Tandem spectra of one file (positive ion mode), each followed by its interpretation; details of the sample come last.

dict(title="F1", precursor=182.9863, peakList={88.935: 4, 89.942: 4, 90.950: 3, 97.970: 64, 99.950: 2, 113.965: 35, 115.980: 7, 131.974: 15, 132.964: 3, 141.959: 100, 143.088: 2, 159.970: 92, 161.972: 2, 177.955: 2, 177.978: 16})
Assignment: Reads as inorganic or metal-containing ion. Estimated probability 0.80. tR 847 s.

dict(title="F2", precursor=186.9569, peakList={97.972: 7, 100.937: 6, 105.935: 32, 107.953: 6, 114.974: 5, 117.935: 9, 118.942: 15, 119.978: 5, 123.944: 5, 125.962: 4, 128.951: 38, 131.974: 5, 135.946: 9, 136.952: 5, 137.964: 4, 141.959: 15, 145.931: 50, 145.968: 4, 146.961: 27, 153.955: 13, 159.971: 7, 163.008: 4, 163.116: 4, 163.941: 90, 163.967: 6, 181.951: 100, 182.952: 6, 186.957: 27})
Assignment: Reads as inorganic or metal-containing ion. Estimated probability 0.80. tR 848 s.

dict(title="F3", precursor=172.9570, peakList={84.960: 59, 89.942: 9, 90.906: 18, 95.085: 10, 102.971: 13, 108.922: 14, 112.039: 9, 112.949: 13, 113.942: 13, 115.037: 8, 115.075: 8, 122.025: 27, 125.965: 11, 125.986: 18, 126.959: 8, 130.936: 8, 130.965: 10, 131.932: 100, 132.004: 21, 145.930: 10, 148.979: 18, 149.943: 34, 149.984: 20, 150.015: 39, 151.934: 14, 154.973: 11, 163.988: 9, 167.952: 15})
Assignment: Reads as inorganic or metal-containing ion. Estimated probability 0.65. tR 848 s.

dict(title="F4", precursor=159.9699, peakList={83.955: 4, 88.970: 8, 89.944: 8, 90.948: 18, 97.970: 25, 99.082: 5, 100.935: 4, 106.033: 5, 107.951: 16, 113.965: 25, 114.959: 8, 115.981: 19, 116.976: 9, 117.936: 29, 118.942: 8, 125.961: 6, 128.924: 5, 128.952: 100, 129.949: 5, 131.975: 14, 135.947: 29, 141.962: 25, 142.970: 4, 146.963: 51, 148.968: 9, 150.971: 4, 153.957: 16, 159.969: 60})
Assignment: Reads as inorganic or metal-containing ion. Estimated probability 0.80. tR 849 s.

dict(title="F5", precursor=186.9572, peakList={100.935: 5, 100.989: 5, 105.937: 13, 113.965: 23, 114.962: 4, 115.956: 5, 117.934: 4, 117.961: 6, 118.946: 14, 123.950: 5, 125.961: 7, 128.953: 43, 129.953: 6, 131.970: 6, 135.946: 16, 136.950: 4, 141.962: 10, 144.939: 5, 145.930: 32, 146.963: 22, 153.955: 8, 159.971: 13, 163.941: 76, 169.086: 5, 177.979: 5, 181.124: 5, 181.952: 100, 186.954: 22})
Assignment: Reads as inorganic or metal-containing ion. Estimated probability 0.80. tR 849 s.

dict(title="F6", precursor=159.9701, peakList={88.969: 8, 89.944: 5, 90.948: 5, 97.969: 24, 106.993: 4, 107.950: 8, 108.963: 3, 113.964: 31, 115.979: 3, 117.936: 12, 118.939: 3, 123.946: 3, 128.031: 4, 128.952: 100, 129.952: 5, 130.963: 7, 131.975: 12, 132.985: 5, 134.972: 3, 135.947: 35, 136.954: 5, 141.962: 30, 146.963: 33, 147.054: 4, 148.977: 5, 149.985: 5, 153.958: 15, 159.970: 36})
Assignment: Reads as inorganic or metal-containing ion. Estimated probability 0.80. tR 850 s.

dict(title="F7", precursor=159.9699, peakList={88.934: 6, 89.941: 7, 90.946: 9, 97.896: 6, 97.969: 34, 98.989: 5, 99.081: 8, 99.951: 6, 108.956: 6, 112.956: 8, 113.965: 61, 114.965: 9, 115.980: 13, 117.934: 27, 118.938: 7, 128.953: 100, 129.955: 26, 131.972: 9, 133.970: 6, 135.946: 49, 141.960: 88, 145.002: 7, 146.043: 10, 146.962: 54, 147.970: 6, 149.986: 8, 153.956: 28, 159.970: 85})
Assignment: Reads as inorganic or metal-containing ion. Estimated probability 0.80. tR 851 s.

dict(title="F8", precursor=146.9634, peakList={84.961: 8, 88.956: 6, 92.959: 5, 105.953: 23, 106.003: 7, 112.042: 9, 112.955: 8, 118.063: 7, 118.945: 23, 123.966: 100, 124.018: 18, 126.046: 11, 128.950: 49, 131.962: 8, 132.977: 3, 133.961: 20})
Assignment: Reads as inorganic or metal-containing ion. Estimated probability 0.80. tR 857 s.

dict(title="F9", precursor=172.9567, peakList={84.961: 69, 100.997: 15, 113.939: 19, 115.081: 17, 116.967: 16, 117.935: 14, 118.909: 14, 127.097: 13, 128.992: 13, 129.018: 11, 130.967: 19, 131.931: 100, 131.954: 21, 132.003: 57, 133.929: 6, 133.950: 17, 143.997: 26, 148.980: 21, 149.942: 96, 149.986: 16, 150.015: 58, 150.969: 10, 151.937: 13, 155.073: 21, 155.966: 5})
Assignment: Reads as inorganic or metal-containing ion. Estimated probability 0.65. tR 857 s.

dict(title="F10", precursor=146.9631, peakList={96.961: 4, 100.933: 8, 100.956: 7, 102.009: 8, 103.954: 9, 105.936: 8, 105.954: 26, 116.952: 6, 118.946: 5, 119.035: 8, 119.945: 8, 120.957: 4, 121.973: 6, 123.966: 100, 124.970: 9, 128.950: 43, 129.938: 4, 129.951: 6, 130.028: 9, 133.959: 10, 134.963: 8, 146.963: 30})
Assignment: Reads as inorganic or metal-containing ion. Estimated probability 0.80. tR 859 s.

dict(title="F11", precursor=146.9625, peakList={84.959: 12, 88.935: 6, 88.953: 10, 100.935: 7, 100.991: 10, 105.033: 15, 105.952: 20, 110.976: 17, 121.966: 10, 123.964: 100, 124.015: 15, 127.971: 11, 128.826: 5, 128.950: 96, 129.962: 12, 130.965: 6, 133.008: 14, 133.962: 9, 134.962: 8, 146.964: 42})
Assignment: Reads as inorganic or metal-containing ion. Estimated probability 0.80. tR 860 s.

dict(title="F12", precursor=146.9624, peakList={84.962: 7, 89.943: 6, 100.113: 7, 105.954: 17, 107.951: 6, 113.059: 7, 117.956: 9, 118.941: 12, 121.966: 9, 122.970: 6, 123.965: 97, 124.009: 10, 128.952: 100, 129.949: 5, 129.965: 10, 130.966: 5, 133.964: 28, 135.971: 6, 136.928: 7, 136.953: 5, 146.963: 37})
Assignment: Reads as inorganic or metal-containing ion. Estimated probability 0.80. tR 863 s.

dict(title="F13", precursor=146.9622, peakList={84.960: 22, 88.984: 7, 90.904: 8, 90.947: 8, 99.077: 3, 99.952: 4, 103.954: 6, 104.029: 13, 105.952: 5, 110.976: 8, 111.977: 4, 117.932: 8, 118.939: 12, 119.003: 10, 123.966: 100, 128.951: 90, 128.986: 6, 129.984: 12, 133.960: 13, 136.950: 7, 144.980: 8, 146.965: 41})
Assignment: Reads as inorganic or metal-containing ion. Estimated probability 0.80. tR 866 s.

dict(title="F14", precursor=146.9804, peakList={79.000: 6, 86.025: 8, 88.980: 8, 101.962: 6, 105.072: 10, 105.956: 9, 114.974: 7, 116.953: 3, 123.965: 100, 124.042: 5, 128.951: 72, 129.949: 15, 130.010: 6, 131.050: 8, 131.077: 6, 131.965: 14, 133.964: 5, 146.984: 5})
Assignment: Reads as inorganic or metal-containing ion. Estimated probability 0.80. tR 867 s.

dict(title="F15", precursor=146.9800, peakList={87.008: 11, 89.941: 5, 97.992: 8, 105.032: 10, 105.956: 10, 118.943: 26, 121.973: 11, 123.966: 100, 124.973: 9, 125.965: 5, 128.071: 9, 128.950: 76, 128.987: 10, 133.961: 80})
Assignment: Reads as inorganic or metal-containing ion. Estimated probability 0.80. tR 868 s.

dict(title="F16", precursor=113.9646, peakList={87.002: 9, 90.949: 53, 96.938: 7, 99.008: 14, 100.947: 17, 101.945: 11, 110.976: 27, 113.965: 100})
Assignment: Reads as inorganic or metal-containing ion. This scan alone may not settle the call. Estimated probability 0.71. tR 869 s.

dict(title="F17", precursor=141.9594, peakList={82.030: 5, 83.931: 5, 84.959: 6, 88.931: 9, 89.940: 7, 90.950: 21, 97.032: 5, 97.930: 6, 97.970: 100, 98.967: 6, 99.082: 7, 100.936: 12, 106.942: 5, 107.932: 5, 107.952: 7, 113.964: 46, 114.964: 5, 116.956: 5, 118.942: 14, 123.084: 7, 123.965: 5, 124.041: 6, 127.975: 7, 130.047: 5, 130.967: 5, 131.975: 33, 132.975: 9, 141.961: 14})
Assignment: Reads as inorganic or metal-containing ion. Estimated probability 0.80. tR 870 s.

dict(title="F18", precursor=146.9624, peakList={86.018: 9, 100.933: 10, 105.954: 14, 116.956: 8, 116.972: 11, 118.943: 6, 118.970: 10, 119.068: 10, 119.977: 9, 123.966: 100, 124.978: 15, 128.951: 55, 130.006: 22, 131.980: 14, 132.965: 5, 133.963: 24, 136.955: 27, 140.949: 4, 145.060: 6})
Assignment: Reads as inorganic or metal-containing ion. Estimated probability 0.80. tR 870 s.

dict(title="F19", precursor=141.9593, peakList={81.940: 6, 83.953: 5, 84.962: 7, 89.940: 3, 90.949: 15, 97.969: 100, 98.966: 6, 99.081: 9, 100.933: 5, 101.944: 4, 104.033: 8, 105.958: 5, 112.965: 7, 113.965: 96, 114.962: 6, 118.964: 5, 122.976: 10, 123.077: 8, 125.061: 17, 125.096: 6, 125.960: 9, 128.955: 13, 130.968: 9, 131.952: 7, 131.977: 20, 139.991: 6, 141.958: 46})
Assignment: Reads as inorganic or metal-containing ion. Estimated probability 0.80. tR 872 s.

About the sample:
Organism or sample type: Mus musculus
Mass spectrometer: maXis 4G
Preparation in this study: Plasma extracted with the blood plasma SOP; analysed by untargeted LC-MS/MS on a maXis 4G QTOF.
Group: germ-free mouse
Study: Nobel twin study blood plasma
Keywords: blood, serum, twins, NAFLD, Cirrhosis
MassIVE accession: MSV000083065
